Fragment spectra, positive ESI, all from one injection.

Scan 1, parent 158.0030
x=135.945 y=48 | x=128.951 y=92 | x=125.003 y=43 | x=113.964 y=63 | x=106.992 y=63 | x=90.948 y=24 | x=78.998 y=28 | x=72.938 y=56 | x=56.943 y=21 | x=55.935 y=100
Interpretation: Likely inorganic or metal-containing ion. Estimated probability 0.80. Elutes at 1.7 min.

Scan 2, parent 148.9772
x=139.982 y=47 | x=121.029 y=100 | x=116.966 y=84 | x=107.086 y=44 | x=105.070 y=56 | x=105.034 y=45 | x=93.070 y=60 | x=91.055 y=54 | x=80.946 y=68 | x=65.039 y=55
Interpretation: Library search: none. No formula scored well. Elutes at 1.7 min.

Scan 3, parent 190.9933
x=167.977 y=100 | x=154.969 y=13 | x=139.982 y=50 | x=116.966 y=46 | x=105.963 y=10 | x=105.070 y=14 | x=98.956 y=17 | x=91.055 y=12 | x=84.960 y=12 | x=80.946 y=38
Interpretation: Likely inorganic or metal-containing ion. Estimated probability 0.80. Elutes at 1.7 min.

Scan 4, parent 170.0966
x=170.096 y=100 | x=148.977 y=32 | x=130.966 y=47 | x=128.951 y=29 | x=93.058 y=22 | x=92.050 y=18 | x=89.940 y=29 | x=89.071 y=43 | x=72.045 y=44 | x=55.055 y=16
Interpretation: Ion formula probably C12H12N+. Much of the strong signal is not assigned to this ion. Elutes at 1.7 min.

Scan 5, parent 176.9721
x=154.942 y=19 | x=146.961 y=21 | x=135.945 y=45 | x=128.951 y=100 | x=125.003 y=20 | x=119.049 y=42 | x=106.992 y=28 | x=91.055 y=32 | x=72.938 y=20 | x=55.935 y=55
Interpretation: Likely inorganic or metal-containing ion. Estimated probability 0.80. Elutes at 1.7 min.

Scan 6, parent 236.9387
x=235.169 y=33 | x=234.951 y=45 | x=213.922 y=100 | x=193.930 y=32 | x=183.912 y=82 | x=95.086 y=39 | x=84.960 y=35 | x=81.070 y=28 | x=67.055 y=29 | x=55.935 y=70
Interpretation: Likely inorganic or metal-containing ion. This scan alone may not settle the call. Estimated probability 0.78. Elutes at 1.7 min.

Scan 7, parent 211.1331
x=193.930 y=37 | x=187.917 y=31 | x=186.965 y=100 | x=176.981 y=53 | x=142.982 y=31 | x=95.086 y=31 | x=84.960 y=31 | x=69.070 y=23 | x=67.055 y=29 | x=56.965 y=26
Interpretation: Ion formula probably C12H19O3+. Much of the strong signal is not assigned to this ion. Elutes at 1.7 min.

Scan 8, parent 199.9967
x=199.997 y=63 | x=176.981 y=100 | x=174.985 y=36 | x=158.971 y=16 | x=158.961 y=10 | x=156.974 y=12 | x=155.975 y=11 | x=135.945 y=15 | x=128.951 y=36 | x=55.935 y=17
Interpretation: Likely inorganic or metal-containing ion. Estimated probability 0.80. Elutes at 1.7 min.

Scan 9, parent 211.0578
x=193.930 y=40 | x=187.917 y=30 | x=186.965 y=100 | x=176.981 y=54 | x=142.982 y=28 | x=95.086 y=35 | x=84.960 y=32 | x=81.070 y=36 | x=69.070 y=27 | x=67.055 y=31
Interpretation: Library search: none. No formula scored well. Fragments with one fitting formula: 81.070 C6H9+, 69.070 C5H9+, 67.055 C5H7+. Elutes at 1.7 min.

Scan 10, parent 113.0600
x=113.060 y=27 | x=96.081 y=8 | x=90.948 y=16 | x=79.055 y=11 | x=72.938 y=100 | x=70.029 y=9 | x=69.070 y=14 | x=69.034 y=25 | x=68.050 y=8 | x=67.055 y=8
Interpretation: Composition C6H9O2+; not identified further. Possibly formed in the source. Much of the strong signal is not assigned to this ion. Elutes at 1.7 min.

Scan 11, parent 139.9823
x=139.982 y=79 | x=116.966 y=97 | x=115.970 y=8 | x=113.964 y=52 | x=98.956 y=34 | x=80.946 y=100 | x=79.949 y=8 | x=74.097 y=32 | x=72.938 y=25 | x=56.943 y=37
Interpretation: Likely inorganic or metal-containing ion. Estimated probability 0.80. Elutes at 1.7 min.

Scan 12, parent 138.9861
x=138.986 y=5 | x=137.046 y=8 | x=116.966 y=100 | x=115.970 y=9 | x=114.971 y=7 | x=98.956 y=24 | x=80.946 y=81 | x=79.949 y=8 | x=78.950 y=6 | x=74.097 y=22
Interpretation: Likely inorganic or metal-containing ion. Estimated probability 0.80. Elutes at 1.8 min.

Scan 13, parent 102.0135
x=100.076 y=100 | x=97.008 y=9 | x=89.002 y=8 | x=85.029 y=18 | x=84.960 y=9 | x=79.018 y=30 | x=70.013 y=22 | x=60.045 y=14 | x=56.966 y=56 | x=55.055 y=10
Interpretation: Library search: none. No formula scored well. Elutes at 1.8 min.

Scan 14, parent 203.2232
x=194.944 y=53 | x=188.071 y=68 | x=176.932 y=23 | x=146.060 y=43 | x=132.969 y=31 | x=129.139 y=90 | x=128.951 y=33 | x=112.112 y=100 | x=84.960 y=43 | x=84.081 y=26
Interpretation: Composition C10H27N4+; not identified further. Much of the strong signal is not assigned to this ion. Elutes at 1.8 min.

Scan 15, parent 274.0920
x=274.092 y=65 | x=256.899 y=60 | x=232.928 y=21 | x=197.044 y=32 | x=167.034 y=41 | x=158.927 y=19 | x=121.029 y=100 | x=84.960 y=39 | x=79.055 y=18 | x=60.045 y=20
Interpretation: [M+H-H2O]+ of C11H17NO8; a weak lead is 5-N-Acetyl-2-deoxy-2,3-didehydro-neuraminic acid, CC(=O)NC1C(O)C=C(C(=O)O)OC1C(O)C(O)CO or something close to it. Estimated probability 0.51. Elutes at 1.8 min.
Possible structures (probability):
  41% 5-N-Acetyl-2-deoxy-2,3-didehydro-neuraminic acid, CC(=O)NC1C(O)C=C(C(=O)O)OC1C(O)C(O)CO as [M+H-H2O]+
  24% N-acetylneuraminate, CC(=O)NC1C(O)CC(O)(C(=O)O)OC1C(O)C(O)CO as [M+H-2H2O]+
  7% CC(=O)NC1C2CC(O)(OC1C(O)C(O)CO)C(=O)O2 as [M+H-H2O]+
  28% other
Assigned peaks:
  60.045: C2H6NO+
  79.055: C6H7+
  121.029: C7H5O2+
  167.034: C8H7O4+
  197.044: C9H9O5+ (C2H7NO2 lost)
  274.092: C11H16NO7+ precursor

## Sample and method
Organism or sample type: Mus musculus
Acquired on: Q Exactive
Sample metadata: extract: methanol-water (1:1); material: heart slices; latitude and longitude as deposited: 35.19 N, 97.44 W; method: C8 column, positive mode, Q Exactive
Project: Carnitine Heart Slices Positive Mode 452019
